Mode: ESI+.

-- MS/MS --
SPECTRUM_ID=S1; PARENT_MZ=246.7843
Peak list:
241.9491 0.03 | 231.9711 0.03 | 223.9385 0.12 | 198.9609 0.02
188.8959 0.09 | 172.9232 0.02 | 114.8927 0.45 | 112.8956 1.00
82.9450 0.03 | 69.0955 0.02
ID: Likely inorganic or metal-containing ion. Elutes at 1.3 min.

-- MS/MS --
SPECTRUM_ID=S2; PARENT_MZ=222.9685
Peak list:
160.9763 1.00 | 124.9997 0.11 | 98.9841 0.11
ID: Ion formula probably C4H10Cl2O4P+. Likely class: Organic phosphoric acids and derivatives. May be an in-source fragment. Elutes at 2.4 min.

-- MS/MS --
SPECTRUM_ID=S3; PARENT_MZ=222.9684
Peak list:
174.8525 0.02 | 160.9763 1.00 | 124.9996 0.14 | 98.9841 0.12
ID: Ion formula probably C4H10Cl2O4P+. Likely class: Organic phosphoric acids and derivatives. May be an in-source fragment. Elutes at 7.4 min.

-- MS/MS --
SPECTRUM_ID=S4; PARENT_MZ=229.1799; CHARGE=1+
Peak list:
225.8265 0.02 | 211.1326 0.09 | 210.1681 0.17 | 210.1563 0.05
200.9310 0.03 | 186.9553 0.07 | 183.0766 0.07 | 173.1171 0.54 <C9H17O3+ (loss of C4H8)>
169.9002 0.02 | 169.8955 0.02 | 161.1541 0.03 | 155.1065 1.00 <C9H15O2+ (loss of C4H10O)>
137.0961 0.17 | 133.8667 0.03 | 121.9080 0.02 | 119.0854 0.10 <C9H11+ (loss of C4H14O3)>
109.1012 0.75 <C8H13+ (loss of C5H12O3)> | 104.8647 0.03 | 95.0852 0.03 | 94.0057 0.03
86.0311 0.03 | 69.8846 0.02 | 67.0542 0.13 <C5H7+ (loss of C8H18O3)> | 61.9787 0.02
55.9938 0.02 | 55.9598 0.02 | 50.9913 0.03 | 50.9256 0.02
ID: C13H25O3+; most likely C13H24O3 as [M+H]+. No structure assigned. Elutes at 7.8 min.

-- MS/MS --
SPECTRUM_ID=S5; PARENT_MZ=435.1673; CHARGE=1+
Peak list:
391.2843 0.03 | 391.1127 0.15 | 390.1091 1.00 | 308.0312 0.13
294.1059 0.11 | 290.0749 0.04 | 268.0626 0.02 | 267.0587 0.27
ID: Neutral losses: C2H7N to 390.1091. Ranked ion formulas (unconfirmed): C18H28N4NaO5S+, score 0.11. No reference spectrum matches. Elutes at 13.4 min.

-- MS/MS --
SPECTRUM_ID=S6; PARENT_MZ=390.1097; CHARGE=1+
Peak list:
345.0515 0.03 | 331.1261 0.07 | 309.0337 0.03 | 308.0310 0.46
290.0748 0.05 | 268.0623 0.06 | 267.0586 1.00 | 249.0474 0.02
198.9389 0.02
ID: Ranked ion formulas (unconfirmed): C16H21N3NaO5S+, score 0.08. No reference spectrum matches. Elutes at 13.9 min.

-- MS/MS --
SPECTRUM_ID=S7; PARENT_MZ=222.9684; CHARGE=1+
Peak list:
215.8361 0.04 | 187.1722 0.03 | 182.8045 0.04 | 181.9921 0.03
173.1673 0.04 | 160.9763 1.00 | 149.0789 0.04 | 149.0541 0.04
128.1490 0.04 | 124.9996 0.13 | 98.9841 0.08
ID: Ion formula probably C4H10Cl2O4P+. Likely class: Organic phosphoric acids and derivatives. May be an in-source fragment. Elutes at 25.4 min.

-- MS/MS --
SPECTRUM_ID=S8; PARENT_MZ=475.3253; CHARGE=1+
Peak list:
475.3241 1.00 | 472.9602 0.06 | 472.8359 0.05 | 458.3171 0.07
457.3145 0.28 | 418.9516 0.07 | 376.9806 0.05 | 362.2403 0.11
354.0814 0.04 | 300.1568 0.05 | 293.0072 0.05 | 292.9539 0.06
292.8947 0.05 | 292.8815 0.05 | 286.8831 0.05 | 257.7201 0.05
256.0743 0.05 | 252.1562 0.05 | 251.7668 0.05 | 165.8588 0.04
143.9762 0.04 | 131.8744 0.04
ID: Neutral losses: H2O to 457.3145. Ranked ion formulas (unconfirmed): C24H44N4NaO4+, score 0.21. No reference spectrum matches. Elutes at 28.0 min.

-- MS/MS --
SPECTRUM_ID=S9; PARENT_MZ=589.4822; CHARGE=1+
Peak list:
572.4735 0.27 | 571.4703 1.00 <C37H63O4+ (loss of H2O)> | 563.8843 0.04 | 516.4454 0.06
515.4442 0.09 | 498.4379 0.07 | 497.4342 0.21 <C34H57O2+ (loss of C3H8O3)> | 491.4087 0.10 <C31H55O4+ (loss of C6H10O)>
491.3740 0.04 <C30H51O5+ (loss of C7H14)> | 477.3927 0.09 <C30H53O4+ (loss of C7H12O)> | 470.4137 0.04 | 445.3634 0.04
396.8565 0.04 | 395.3504 0.04 | 389.6584 0.04 | 328.8367 0.11
325.7529 0.04 | 293.1491 0.04 | 293.1223 0.04 | 278.1885 0.04
269.8891 0.05 | 256.1212 0.04 | 256.0629 0.05 | 256.0419 0.05
256.0086 0.05 | 251.7668 0.06 | 205.0201 0.05 | 198.8382 0.04
ID: Ion formula probably C37H65O5+. Elutes at 28.9 min.

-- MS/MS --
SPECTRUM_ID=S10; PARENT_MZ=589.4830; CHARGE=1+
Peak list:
572.4727 0.27 | 571.4704 1.00 <C37H63O4+ (loss of H2O)> | 556.4869 0.07 | 556.4298 0.06
548.7933 0.06 | 548.4274 0.07 | 536.1579 0.07 | 529.5125 0.07
525.9930 0.07 | 515.4443 0.10 <C34H59O3+ (loss of C3H6O2)> | 498.4386 0.08 | 497.4344 0.25 <C34H57O2+ (loss of C3H8O3)>
457.4377 0.07 | 455.3838 0.06 | 424.5200 0.06 | 328.8348 0.08
292.8909 0.09 | 256.1188 0.06 | 256.0260 0.06 | 255.9045 0.06
251.7662 0.08 | 250.1861 0.08 | 236.1467 0.06 | 228.2117 0.06
198.9267 0.09 | 179.1295 0.06 | 178.2241 0.06 | 166.0894 0.07
ID: C37H65O5+; most likely C37H64O5 as [M+H]+. No structure assigned. Elutes at 31.1 min.

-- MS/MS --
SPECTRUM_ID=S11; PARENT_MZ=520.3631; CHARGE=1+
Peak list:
510.6720 0.05 | 503.3576 0.21 | 502.3530 1.00 <C30H48NO5+ (loss of H2O)> | 473.0477 0.07
438.3692 0.05 | 412.9171 0.05 | 401.0786 0.06 | 373.7664 0.05
351.2004 0.05 | 335.2059 0.07 | 328.8427 0.08 | 302.7511 0.06
297.1582 0.05 | 293.1019 0.06 <C15H17O6+> | 293.0538 0.06 | 293.0039 0.08
280.8188 0.06 | 255.9645 0.05 | 255.8572 0.06 | 251.7697 0.07
201.2321 0.05 | 198.9293 0.08 | 162.1192 0.05 | 157.8092 0.06
134.9568 0.05 | 132.9755 0.05
ID: Ion formula probably C30H50NO6+. Elutes at 33.6 min.

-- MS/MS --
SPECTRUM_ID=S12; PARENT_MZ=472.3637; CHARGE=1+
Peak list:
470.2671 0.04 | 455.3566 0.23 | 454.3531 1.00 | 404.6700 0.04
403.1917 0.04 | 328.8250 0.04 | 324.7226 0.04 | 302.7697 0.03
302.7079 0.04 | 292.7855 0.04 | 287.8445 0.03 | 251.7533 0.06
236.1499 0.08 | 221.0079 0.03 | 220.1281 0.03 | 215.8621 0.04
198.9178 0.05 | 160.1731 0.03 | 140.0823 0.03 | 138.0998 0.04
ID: Neutral losses: H2O to 454.3531. Ranked ion formulas (unconfirmed): C26H50NO6+, score 0.87. Top candidate: [M+H]+ of C26H49NO6. Under C26H50NO6+: main product ions: 454.3531 C26H48NO5+, 236.1499 C10H22NO5+. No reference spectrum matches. Elutes at 36.6 min.

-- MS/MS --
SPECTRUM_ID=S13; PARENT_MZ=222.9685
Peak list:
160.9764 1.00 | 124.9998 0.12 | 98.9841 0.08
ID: Ion formula probably C4H10Cl2O4P+. Likely class: Organic phosphoric acids and derivatives. May be an in-source fragment. Elutes at 39.9 min.

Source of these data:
Organism or sample type: Saccorhiza polyschides
Mass spectrometer: LTQ Orbitrap
Material: seaweed tissue extract
Extract: ethyl acetate
Dataset: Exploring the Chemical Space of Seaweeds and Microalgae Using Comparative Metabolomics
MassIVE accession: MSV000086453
